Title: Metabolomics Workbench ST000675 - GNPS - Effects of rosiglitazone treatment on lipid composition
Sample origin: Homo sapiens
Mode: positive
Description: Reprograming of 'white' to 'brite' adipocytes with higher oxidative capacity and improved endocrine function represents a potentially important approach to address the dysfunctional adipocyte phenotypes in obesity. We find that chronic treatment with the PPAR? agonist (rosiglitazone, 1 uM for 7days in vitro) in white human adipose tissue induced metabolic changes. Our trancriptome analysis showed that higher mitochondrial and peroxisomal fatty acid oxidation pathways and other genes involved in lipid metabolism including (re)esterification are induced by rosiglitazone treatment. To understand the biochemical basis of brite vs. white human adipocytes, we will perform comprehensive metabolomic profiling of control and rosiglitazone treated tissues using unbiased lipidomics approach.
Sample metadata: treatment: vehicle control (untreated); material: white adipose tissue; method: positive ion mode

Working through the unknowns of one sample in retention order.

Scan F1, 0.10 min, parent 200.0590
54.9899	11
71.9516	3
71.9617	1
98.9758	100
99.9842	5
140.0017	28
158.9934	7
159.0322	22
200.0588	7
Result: Probably not a sample metabolite as such: calcium adduct ion, CaC7H14NO3+.

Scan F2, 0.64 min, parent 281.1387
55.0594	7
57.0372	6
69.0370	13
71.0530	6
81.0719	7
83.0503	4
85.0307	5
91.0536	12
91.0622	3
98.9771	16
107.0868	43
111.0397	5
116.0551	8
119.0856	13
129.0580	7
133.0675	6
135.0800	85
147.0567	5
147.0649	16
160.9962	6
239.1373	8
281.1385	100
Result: Composition C15H21O5+; not identified further. This scan alone may not settle the call.
Peaks: 281.1385 = C15H21O5+ (precursor); 147.0649 = C6H11O4+; 135.0800 = C9H11O+; 119.0856 = C9H11+; 91.0536 = C7H7+; 83.0503 = C5H7O+

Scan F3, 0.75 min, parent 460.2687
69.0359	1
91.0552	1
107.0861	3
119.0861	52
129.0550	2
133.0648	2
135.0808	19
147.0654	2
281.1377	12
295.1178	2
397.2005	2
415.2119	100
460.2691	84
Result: Best ion formula, uncertain: C26H38NO6+.
Peaks: 460.2691 = C26H38NO6+ (precursor); 415.2119 = C24H31O6+; 281.1377 = C15H21O5+; 135.0808 = C9H11O+; 119.0861 = C9H11+

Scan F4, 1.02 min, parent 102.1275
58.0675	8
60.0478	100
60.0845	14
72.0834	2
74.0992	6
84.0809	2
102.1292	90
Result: Best ion formula, uncertain: C6H16N+.

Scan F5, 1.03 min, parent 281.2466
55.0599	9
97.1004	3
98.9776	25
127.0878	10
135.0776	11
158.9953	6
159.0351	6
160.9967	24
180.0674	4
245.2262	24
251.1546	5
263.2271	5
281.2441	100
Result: Neutral losses: 2 H2O to 245.2262. Fragments with one fitting formula: 97.1004 C7H13+.

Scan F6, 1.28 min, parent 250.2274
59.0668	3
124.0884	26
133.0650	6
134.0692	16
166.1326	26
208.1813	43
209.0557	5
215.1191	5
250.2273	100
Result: Best ion formula, uncertain: C15H28N3+. This scan alone may not settle the call.
Peaks: 250.2273 = C15H28N3+ (precursor); 208.1813 = C12H22N3+; 166.1326 = C9H16N3+

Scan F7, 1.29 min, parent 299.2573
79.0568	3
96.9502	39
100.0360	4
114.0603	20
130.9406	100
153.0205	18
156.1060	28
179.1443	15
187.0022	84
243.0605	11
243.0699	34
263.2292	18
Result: Best ion formula, uncertain: C18H35O3+. This scan alone may not settle the call. Much of the strong signal is not assigned to this ion.

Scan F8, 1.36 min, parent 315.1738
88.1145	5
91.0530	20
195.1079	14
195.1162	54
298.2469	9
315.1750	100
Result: Best ion formula, uncertain: C23H23O+. This scan alone may not settle the call.
Peaks: 315.1750 = C23H23O+ (precursor); 195.1162 = C15H15+

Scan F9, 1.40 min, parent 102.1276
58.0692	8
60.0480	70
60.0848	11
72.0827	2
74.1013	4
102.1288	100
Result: Best ion formula, uncertain: C6H16N+.

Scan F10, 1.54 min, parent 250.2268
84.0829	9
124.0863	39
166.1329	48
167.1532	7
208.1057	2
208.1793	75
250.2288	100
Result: Likely formula C15H27N3 ([M+H]+, ion C15H28N3+).
Peaks: 250.2288 = C15H28N3+ (precursor); 208.1793 = C12H22N3+; 167.1532 = C10H19N2+; 166.1329 = C9H16N3+; 124.0863 = C6H10N3+

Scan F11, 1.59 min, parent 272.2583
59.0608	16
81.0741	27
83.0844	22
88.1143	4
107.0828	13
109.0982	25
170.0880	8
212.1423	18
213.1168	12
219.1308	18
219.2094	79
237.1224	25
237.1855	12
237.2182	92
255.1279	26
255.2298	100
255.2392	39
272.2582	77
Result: Composition C16H34NO2+; not identified further.

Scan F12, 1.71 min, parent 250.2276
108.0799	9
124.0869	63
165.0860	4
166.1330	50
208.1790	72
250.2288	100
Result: Likely formula C15H27N3 ([M+H]+, ion C15H28N3+).
Peaks: 250.2288 = C15H28N3+ (precursor); 166.1330 = C9H16N3+; 124.0869 = C6H10N3+; 108.0799 = C7H10N+

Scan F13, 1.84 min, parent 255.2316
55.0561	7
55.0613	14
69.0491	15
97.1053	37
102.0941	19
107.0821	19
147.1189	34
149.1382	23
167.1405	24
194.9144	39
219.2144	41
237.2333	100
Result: Composition C16H31O2+; not identified further. This scan alone may not settle the call.

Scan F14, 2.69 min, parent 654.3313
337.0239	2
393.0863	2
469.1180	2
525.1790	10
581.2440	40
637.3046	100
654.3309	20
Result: Best ion formula, uncertain: C33H54NO8P2+.
Peaks: 654.3309 = C33H54NO8P2+ (precursor); 637.3046 = C33H51O8P2+; 581.2440 = C29H43O8P2+; 525.1790 = C25H35O8P2+
Candidates for C33H50O8P2 [M+NH4]+, with the chance of each: CC(C)(C)c1ccc(OP2(=O)OCC3(CO2)COP(=O)(Oc2ccc(C(C)(C)C)cc2C(C)(C)C)OC3)c(C(C)(C)C)c1 (38%); other (62%)

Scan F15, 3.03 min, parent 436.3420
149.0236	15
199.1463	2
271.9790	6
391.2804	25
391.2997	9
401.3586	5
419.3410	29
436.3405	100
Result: Composition C26H46NO4+; not identified further. This scan alone may not settle the call.

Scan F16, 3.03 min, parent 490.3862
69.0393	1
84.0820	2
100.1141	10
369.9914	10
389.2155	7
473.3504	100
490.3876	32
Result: Best ion formula, uncertain: C30H52NO4+. This scan alone may not settle the call.

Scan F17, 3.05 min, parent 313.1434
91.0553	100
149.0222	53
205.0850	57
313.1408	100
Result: [M+H]+ of C19H20O4; probably Benzyl butyl phthalate, CCCCOC(=O)c1ccccc1C(=O)OCc1ccccc1 or a near isomer.
Peaks: 313.1408 = C19H21O4+ (precursor); 205.0850 = C12H13O3+; 149.0222 = C8H5O3+; 91.0553 = C7H7+
Candidates for C19H20O4 [M+H]+, with the chance of each: Benzyl butyl phthalate, CCCCOC(=O)c1ccccc1C(=O)OCc1ccccc1 (45%); other (55%)

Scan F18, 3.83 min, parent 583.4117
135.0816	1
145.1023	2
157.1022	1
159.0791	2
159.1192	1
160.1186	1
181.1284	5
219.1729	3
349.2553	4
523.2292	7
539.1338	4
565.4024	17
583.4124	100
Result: Neutral losses: H2O to 565.4024. Fragments with one fitting formula: 145.1023 C11H13+, 135.0816 C9H11O+.

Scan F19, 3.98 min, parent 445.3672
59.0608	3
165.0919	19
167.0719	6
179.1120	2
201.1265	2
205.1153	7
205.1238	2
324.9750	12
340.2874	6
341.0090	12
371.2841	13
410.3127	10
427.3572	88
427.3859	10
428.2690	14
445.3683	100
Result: Best ion formula, uncertain: C29H49O3+.
Peaks: 445.3683 = C29H49O3+ (precursor); 427.3572 = C29H47O2+; 165.0919 = C10H13O2+

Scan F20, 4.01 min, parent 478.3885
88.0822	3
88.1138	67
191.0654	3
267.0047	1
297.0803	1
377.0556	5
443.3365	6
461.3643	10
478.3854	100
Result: Best ion formula, uncertain: C29H52NO4+. This scan alone may not settle the call.

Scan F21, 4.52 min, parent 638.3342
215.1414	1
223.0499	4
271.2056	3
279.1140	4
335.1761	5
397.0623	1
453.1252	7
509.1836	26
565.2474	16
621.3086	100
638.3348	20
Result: Best ion formula, uncertain: C33H54NO7P2+.
Peaks: 638.3348 = C33H54NO7P2+ (precursor); 621.3086 = C33H51O7P2+; 565.2474 = C29H43O7P2+; 509.1836 = C25H35O7P2+; 453.1252 = C21H27O7P2+; 223.0499 = C4H17O6P2+
Candidates for C33H50O7P2 [M+NH4]+, with the chance of each: CC(C)(C)c1ccc(OP2OCC3(CO2)COP(=O)(Oc2ccc(C(C)(C)C)cc2C(C)(C)C)OC3)c(C(C)(C)C)c1 (37%); other (63%)

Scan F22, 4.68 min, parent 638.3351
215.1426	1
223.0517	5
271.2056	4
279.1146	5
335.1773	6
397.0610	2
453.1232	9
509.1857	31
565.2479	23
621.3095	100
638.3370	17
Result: Best ion formula, uncertain: C33H54NO7P2+.
Peaks: 638.3370 = C33H54NO7P2+ (precursor); 621.3095 = C33H51O7P2+; 565.2479 = C29H43O7P2+; 509.1857 = C25H35O7P2+; 453.1232 = C21H27O7P2+; 279.1146 = C15H20O3P+; 223.0517 = C11H12O3P+
Candidates for C33H50O7P2 [M+NH4]+, with the chance of each: CC(C)(C)c1ccc(OP2OCC3(CO2)COP(=O)(Oc2ccc(C(C)(C)C)cc2C(C)(C)C)OC3)c(C(C)(C)C)c1 (37%); other (63%)
